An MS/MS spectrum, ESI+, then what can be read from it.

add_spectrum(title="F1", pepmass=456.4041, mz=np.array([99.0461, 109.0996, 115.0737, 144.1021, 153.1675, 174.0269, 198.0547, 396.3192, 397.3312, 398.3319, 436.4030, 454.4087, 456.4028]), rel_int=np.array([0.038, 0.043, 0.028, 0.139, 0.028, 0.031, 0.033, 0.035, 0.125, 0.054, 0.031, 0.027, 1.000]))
The ion is C27H54NO4+. Observed at 6.7 min.

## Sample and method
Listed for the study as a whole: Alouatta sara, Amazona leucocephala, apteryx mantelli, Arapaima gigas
MS platform: maXis
This injection: method: positive ESI, C18, maXis qTOF; material: gall bladder; extract: methanol (100%); order: pelecaniformes
Title: BileAcid - AnimalExtracts 88 positive
